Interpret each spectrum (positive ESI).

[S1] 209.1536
STRONG (50-100%)	209.1535 [C13H21O2+ (precursor)]
MEDIUM (10-50%)	57.0706 [C4H9+], 153.0909 [C9H13O2+ (loss of C4H8)]
WEAK (0-10%)	55.0549, 68.9977 [C3HO2+], 69.0340, 69.0705 [C5H9+], 81.0703, 83.0496 [C5H7O+], 83.0860 [C6H11+], 93.0702 [C7H9+], 95.0858 [C7H11+], 97.0287 [C5H5O2+], 97.0650 [C6H9O+], 97.1016 [C7H13+], 107.0857 [C8H11+], 109.0651, 109.1014 [C8H13+], 111.0443 [C6H7O2+ (loss of C7H14)], 111.0807 [C7H11O+ (loss of C6H10O)], 125.0598 [C7H9O2+ (loss of C6H12)], 125.0962 [C8H13O+ (loss of C5H8O)], 135.0804 [C9H11O+ (loss of C4H10O)], 151.0753, 151.1119, 153.1275 [C10H17O+ (loss of C3H4O)], 167.1068 [C10H15O2+ (loss of C3H6)], 181.1586 [C12H21O+ (loss of CO)], 193.1221 [C12H17O2+ (loss of CH4)], 203.9381
Result: C13H21O2+; most likely C13H20O2 as [M+H]+. No structure assigned. Collision energy 35.

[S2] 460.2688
STRONG (50-100%)	119.0857
MEDIUM (10-50%)	135.0804
WEAK (0-10%)	69.0341, 107.0858, 111.0443, 129.0547
Result: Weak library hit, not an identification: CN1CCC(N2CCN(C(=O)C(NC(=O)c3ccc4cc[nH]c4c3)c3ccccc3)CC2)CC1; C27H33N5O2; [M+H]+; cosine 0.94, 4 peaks. Formula candidates: C26H38NO6+, score 0.83. Under C26H38NO6+: peaks explained: 135.0804 C9H11O+, 119.0857 C9H11+, 107.0858 C8H11+. Collision energy 35.

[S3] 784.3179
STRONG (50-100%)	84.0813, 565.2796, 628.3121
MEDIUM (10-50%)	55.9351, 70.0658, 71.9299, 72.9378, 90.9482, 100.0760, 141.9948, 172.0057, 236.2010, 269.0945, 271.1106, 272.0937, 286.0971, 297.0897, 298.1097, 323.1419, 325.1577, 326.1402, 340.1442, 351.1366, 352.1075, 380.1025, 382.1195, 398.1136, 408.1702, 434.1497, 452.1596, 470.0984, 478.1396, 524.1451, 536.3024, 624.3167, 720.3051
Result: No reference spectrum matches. No confident formula. Low-mass fragments fit 100.0760 C5H10NO+, 84.0813 C5H10N+. Collision energy 35.

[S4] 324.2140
STRONG (50-100%)	142.0475 [C4H9NNaO3+]
MEDIUM (10-50%)	324.2143 [C16H31NNaO4+ (precursor)]
WEAK (0-10%)	306.2029
Result: [M+Na]+ of C16H31NO4; a weak lead is Thr-C12:0, CCCCCCCCCCCC(=O)NC(C(=O)O)C(C)O or something close to it. Collision energy 35.
Structure candidates for C16H31NO4 [M+Na]+, most likely first: 0.28 Thr-C12:0, CCCCCCCCCCCC(=O)NC(C(=O)O)C(C)O; 0.72 something else

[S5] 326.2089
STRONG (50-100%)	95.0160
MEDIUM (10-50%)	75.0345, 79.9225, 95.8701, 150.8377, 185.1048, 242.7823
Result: Composition C16H33KNO3+; not identified further. This ion alone may not settle the call. Some main peaks are unassigned, so the spectrum may be mixed. Collision energy 35.

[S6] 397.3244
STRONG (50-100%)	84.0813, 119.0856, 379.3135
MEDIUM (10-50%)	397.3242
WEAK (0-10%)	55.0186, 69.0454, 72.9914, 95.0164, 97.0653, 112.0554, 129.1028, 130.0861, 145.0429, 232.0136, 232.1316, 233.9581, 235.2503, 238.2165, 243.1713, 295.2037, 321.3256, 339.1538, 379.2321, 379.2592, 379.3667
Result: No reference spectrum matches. Formula candidates: C23H45N2OS+, score 0.30. Precursor loses H2O to 379.3135. Low-mass fragments fit 119.0856 C9H11+, 97.0653 C6H9O+, 84.0813 C5H10N+. Collision energy 35.

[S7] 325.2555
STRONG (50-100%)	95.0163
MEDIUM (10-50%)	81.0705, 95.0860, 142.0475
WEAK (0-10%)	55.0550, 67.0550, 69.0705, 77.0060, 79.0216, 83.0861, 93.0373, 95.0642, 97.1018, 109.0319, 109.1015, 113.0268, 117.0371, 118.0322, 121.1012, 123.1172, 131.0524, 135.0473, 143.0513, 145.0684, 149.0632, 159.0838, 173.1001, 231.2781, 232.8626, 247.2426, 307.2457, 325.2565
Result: Tentative composition C20H37OS+. This ion alone may not settle the call. Some main peaks are unassigned, so the spectrum may be mixed. Collision energy 35.

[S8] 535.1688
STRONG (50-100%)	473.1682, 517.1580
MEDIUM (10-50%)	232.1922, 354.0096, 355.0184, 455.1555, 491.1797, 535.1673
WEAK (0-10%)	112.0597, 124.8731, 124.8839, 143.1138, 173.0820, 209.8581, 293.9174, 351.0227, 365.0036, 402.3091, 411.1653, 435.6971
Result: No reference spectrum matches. No confident formula. Precursor loses H2O to 517.1580, CO2 to 491.1797. Low-mass fragments fit 173.0820 C9H9N4+. Collision energy 35.

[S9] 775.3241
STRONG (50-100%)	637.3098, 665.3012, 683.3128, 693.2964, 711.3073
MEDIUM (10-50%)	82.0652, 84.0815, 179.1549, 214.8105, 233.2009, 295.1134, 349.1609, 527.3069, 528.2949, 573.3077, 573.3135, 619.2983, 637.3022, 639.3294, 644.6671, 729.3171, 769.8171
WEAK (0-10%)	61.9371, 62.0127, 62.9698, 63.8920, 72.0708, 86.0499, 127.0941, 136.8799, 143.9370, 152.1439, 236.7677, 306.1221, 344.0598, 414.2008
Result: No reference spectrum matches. No confident formula. Low-mass fragments fit 152.1439 C10H18N+, 82.0652 C5H8N+. Collision energy 35.

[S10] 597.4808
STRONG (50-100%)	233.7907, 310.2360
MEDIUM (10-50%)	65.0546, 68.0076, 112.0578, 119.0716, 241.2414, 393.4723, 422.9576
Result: Composition C32H66N2NaO6+; not identified further. This ion alone may not settle the call. Collision energy 35.

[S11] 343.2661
STRONG (50-100%)	95.0163 [C2H7O2S+]
MEDIUM (10-50%)	81.0705 [C6H9+], 95.0860 [C7H11+], 282.2801, 287.2038 [C16H31O2S+ (loss of C4H8)], 325.2552
WEAK (0-10%)	55.0551 [C4H7+], 62.0454, 67.0549 [C5H7+], 69.0705 [C5H9+], 70.9520, 77.0060 [C2H5OS+], 80.9126, 83.0863 [C6H11+], 97.1015 [C7H13+], 109.0320 [C3H9O2S+], 109.1016 [C8H13+], 113.0268, 117.0369 [C5H9OS+], 118.0321, 199.2145, 232.1883, 232.2366, 232.2592, 233.8248, 235.9268, 239.1851, 243.3086, 245.1570 [C13H25O2S+ (loss of C7H14)], 259.1716, 259.1744, 273.1883 [C15H29O2S+ (loss of C5H10)], 278.0502, 307.2469, 325.2589, 343.2664 [C20H39O2S+ (precursor)]
Result: C20H39O2S+; most likely C20H38O2S as [M+H]+. No structure assigned. Collision energy 35.
Structure candidates for C20H38O2S [M+H]+, most likely first: 0.18 CCCCCC=CCC=CCCCCCCCCS(=O)CCO (in silico); 0.82 something else

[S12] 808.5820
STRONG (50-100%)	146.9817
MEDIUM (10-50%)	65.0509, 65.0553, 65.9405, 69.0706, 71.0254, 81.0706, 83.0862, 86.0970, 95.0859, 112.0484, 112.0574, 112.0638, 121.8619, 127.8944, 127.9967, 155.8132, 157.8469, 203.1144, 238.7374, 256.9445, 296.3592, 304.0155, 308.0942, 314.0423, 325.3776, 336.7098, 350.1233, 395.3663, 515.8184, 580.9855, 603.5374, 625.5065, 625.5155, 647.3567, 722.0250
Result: C44H84NNaO8P+; most likely C44H84NO8P as [M+Na]+. No structure assigned. Collision energy 35.

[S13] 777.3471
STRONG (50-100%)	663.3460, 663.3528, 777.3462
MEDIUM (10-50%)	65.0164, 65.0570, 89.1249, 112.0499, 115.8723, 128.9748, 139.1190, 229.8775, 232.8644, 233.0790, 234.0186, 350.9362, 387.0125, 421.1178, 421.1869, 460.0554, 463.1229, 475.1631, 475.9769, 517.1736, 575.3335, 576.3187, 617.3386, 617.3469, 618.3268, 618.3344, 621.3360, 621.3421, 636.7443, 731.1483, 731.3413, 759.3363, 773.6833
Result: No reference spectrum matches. No confident formula. Precursor loses H2O to 759.3363, CH2O2 to 731.3413. Collision energy 35.

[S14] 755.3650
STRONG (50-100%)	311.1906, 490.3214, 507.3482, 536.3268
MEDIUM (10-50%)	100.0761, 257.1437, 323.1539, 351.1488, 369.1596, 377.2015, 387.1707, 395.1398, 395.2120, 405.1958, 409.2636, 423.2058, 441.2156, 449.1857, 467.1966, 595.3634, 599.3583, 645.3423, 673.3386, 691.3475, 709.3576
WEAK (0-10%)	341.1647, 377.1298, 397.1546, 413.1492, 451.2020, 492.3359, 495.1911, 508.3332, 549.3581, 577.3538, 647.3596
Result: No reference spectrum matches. No confident formula. Low-mass fragments fit 100.0761 C5H10NO+. Collision energy 35.

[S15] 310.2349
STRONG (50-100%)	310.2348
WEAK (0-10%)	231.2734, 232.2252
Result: Composition C16H33NNaO3+; not identified further. This ion alone may not settle the call. Collision energy 35.
